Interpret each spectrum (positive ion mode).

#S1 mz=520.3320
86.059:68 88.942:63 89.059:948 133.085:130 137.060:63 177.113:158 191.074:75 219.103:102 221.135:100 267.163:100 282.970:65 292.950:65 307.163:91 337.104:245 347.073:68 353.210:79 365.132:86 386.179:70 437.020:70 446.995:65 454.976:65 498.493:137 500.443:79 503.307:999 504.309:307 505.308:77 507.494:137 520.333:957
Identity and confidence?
[M+NH4]+ of C22H46O12, probably undecaethylene glycol, OCCOCCOCCOCCOCCOCCOCCOCCOCCOCCOCCO. Confidence 0.83. RT 160 s.
Peak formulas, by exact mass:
  520.333 C22H50NO12+ precursor
  503.307 C22H47O12+ (NH3 lost)
  219.103 C16H13N+•
  177.113 C8H17O4+ (piece *CCOCCOCCOCCO)
  137.060 C8H9O2+
  133.085 C6H13O3+ (piece *CCOCCOCCO)
  89.059 C4H9O2+ (piece *CCOCCO)
Possible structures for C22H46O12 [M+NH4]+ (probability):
  undecaethylene glycol, OCCOCCOCCOCCOCCOCCOCCOCCOCCOCCOCCO, p=83%
  not listed, p=17%

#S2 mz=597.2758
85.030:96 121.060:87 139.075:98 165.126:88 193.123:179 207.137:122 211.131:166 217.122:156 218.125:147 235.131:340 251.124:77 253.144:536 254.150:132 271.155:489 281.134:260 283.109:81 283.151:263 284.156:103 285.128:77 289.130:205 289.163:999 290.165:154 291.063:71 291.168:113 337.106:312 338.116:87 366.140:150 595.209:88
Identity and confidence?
Ion formula probably C26H45O15+. This scan alone may not settle the call. RT 161 s.

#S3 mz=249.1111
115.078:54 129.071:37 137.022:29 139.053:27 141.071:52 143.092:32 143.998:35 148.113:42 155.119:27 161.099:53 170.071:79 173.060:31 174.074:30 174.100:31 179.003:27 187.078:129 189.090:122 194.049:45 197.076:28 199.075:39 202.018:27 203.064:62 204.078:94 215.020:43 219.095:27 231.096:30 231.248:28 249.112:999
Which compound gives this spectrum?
The ion is C14H17O4+. This scan alone may not settle the call. RT 161 s.

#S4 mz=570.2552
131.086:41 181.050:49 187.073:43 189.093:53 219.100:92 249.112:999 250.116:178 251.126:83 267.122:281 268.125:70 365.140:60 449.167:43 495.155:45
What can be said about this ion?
Likely formula C27H36O12 ([M+NH4]+, ion C27H40NO12+). Class: Lignan glycosides. Confidence 0.94. RT 163 s.
Peak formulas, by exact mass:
  267.122 C14H19O5+
  249.112 C14H17O4+
  181.050 C9H9O4+
  131.086 C10H11+
Possible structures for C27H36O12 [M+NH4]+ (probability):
  Lyoniside, COc1cc(C2c3c(cc(OC)c(O)c3OC)CC(CO)C2COC2OCC(O)C(O)C2O)cc(OC)c1O, p=30%
  not listed, p=70%

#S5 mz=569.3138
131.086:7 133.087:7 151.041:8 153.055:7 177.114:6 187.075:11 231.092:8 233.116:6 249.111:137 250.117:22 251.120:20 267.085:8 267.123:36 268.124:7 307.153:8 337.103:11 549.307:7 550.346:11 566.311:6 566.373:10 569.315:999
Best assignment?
The ion is C24H50NaO13+. This ion alone may not settle the call. RT 164 s.

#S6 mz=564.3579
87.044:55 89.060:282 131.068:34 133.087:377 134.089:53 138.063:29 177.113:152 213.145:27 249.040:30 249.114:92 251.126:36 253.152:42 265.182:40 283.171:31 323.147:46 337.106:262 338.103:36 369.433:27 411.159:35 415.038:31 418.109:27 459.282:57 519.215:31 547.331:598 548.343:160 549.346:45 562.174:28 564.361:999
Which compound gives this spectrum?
[M+NH4]+ of C24H50O13, probably dodecaethylene glycol, OCCOCCOCCOCCOCCOCCOCCOCCOCCOCCOCCOCCO. Class: Organooxygen compounds. Confidence 0.74. RT 164 s.
Peak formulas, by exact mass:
  564.361 C24H54NO13+ precursor
  547.331 C24H51O13+ (NH3 lost)
  249.114 C17H15NO+•
  177.113 C8H17O4+ (piece *CCOCCOCCOCCO)
  89.060 C4H9O2+ (piece *CCOCCO)
  87.044 C4H7O2+
Possible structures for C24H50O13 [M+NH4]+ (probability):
  dodecaethylene glycol, OCCOCCOCCOCCOCCOCCOCCOCCOCCOCCOCCOCCO, p=74%
  not listed, p=26%

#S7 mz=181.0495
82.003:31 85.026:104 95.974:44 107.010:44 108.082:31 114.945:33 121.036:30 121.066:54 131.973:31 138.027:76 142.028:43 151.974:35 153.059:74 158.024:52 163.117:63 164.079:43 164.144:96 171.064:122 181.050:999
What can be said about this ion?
The ion is C9H9O4+. This scan alone may not settle the call. RT 164 s.

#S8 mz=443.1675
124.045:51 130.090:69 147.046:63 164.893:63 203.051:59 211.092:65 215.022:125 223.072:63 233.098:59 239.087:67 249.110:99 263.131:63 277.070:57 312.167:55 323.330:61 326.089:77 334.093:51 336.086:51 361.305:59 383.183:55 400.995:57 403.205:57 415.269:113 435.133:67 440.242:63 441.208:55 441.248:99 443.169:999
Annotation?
Ion formula probably C22H28NaO8+. This scan alone may not settle the call. RT 165 s.

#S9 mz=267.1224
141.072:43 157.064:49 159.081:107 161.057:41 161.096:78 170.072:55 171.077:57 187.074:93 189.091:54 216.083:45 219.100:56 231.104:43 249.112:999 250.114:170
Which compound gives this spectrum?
Likely formula C14H18O5 ([M+H]+, ion C14H19O5+). Confidence 0.89. RT 165 s.
Peak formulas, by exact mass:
  249.112 C14H17O4+ (H2O lost)
  189.091 C12H13O2+ (C2H6O3 lost)
  187.074 C12H11O2+ (C2H8O3 lost)
  161.096 C11H13O+
  159.081 C11H11O+
  157.064 C11H9O+

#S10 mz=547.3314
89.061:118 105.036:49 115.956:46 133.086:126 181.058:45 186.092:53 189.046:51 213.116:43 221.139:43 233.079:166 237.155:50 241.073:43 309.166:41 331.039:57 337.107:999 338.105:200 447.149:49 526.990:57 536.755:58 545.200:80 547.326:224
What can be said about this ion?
The ion is C24H51O13+. This scan alone may not settle the call. Much of the strong signal is not assigned to this ion. RT 165 s.

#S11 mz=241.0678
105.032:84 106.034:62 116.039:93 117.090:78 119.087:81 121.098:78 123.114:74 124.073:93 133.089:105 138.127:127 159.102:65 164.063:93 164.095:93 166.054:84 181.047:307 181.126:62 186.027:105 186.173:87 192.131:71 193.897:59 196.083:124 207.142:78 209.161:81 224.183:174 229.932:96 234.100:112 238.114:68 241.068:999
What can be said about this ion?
Ion formula probably C9H14NaO6+. RT 166 s.

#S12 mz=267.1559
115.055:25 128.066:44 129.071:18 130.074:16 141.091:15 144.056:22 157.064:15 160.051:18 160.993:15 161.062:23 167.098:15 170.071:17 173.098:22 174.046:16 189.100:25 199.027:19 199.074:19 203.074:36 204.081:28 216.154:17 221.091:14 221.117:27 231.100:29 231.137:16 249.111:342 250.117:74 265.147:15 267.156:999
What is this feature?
The ion is C13H24NaO4+. This scan alone may not settle the call. RT 166 s.

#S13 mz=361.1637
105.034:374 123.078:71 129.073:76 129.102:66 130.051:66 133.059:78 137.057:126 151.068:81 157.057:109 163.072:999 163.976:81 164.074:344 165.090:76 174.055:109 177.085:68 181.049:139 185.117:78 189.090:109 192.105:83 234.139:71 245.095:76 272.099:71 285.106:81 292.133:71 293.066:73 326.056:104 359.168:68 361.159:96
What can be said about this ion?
The ion is C20H25O6+. This scan alone may not settle the call. Much of the strong signal is not assigned to this ion. RT 166 s.

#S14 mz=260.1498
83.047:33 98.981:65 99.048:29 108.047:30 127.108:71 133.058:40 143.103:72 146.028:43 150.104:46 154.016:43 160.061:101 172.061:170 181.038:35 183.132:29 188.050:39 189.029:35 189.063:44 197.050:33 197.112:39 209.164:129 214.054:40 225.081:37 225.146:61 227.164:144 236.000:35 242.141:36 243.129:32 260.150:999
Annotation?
Ion formula probably C13H18N5O+. This scan alone may not settle the call. RT 168 s.

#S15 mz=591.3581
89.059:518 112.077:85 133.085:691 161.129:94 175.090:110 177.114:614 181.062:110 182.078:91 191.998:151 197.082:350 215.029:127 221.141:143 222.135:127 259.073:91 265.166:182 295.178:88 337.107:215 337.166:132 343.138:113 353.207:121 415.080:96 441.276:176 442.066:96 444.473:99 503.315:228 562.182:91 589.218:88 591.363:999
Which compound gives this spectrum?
Small ions: 133.085 C6H13O3+, 89.059 C4H9O2+. No confident formula. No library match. RT 169 s.

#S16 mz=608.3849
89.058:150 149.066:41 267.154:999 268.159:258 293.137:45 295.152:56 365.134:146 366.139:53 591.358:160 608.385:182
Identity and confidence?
The ion is C26H58NO14+. This scan alone may not settle the call. Much of the strong signal is not assigned to this ion. RT 170 s.

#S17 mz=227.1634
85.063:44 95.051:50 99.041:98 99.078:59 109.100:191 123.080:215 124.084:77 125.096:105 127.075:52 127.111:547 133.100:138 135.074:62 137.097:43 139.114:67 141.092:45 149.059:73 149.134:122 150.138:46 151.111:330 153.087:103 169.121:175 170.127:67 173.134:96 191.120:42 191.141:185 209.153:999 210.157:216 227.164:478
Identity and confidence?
Likely formula C13H22O3 ([M+H]+, ion C13H23O3+). This scan alone may not settle the call. Confidence 0.90. RT 171 s.
Peak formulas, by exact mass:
  227.164 C13H23O3+ precursor
  209.153 C13H21O2+ (H2O lost)
  151.111 C10H15O+ (C3H8O2 lost)
  133.100 C10H13+ (C3H10O3 lost)
  127.111 C8H15O+
  127.075 C7H11O2+
  125.096 C8H13O+
  123.080 C8H11O+

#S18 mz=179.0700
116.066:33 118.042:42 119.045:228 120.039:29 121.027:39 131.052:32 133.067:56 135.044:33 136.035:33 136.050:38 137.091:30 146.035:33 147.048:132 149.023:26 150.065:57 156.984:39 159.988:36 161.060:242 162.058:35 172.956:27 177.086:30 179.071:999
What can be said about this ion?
Likely formula C10H10O3 ([M+H]+, ion C10H11O3+). RT 171 s.

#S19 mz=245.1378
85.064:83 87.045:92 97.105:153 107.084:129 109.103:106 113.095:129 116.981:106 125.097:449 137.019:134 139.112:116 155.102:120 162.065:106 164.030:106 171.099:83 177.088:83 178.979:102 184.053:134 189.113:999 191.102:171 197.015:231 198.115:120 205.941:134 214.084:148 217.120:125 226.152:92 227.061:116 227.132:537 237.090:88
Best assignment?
Neutral losses: C5H8O4 to 113.095. Small ions: 139.112 C9H15O+, 85.064 C5H9O+. No confident formula. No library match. RT 172 s.

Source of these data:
Organism or sample type: Homo sapiens
Instrument: maXis
Study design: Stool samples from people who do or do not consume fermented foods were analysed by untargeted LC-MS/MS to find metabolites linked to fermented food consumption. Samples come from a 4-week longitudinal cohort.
Material: feces
Data set: Danone fermentation study
Repository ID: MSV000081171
